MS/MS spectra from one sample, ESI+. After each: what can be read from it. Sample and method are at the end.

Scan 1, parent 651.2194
intense [over 50%] | 337.1044 [C18H18NaO5+]
moderate [10 to 50%] | 338.1090
faint [up to 10%] | 87.0436 [C4H7O2+] / 99.0809 [C6H11O+] / 101.0951 [C6H13O+] / 108.0861 / 117.0910 [C6H13O2+] / 118.0970 / 137.1023 / 175.1346 / 233.1756 / 339.1031 / 505.3343 / 648.4292
Call: The ion is C36H36NaO10+. This scan alone may not settle the call. Retention 461 s.

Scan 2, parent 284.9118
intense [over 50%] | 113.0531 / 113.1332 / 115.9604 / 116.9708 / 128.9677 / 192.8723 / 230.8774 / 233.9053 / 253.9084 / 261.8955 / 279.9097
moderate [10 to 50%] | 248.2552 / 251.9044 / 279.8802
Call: Likely inorganic or metal-containing ion. Retention 450 s.

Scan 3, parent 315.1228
intense [over 50%] | 149.0585 [C9H9O2+]
moderate [10 to 50%] | 105.0344 / 150.0639
faint [up to 10%] | 77.0397 / 85.1035 / 113.9874 / 139.9916 / 149.0186 / 167.8589 / 213.9273 / 223.9837 / 266.9758 / 273.1166 / 313.3328
Call: [M+H]+ of C18H18O5; a weak lead is Diethylene glycol dibenzoate, O=C(OCCOCCOC(=O)c1ccccc1)c1ccccc1 or something close to it. This scan alone may not settle the call. Retention 460 s.
Candidates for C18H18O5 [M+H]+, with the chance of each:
Diethylene glycol dibenzoate, O=C(OCCOCCOC(=O)c1ccccc1)c1ccccc1 (46%)
something else (54%)

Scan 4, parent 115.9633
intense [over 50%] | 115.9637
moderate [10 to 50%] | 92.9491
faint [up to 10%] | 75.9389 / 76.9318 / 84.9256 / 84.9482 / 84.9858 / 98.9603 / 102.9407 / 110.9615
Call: Likely inorganic or metal-containing ion. Retention 461 s.

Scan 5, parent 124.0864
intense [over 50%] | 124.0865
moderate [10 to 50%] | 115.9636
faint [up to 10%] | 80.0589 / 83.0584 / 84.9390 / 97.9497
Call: Likely inorganic or metal-containing ion. This scan alone may not settle the call. Retention 456 s.

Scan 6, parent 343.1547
intense [over 50%] | 163.0745 [C10H11O2+]
moderate [10 to 50%] | 105.0329 [C7H5O+] / 107.0509 / 164.0771 / 341.1748
faint [up to 10%] | 106.0345 / 117.9577 / 139.0324 / 209.0707 / 219.0295 / 241.1370 / 251.9100 / 326.2302 / 341.2405
Call: [M+H]+ of C20H22O5; a weak lead is Di(propylene glycol) dibenzoate, CC(COCC(C)OC(=O)c1ccccc1)OC(=O)c1ccccc1 or something close to it. Retention 453 s.
Candidates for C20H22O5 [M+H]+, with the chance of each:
Di(propylene glycol) dibenzoate, CC(COCC(C)OC(=O)c1ccccc1)OC(=O)c1ccccc1 (32%)
something else (68%)

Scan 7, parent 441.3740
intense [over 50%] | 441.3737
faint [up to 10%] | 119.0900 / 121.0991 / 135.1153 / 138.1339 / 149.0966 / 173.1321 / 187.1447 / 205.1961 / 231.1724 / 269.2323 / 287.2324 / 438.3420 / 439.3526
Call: Tentative composition C30H49O2+. This scan alone may not settle the call. Retention 465 s.

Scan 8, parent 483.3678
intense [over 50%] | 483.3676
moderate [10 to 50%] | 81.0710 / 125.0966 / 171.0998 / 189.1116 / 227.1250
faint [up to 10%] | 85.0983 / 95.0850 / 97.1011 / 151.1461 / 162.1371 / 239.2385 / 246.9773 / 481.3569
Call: Fragments with one fitting formula: 97.1011 C7H13+, 95.0850 C7H11+. Formula: undetermined. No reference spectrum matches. Retention 447 s.

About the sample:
Organism: Homo sapiens
Mass spectrometer: maXis
Clinical group: born by C-section
Extract: 90% EtOH
Treatment: antibiotic use within <1 week
Material: stool
Title: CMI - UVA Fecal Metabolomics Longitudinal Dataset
Keywords: CMI, GNPS, Fecal, Metabolomics
Repository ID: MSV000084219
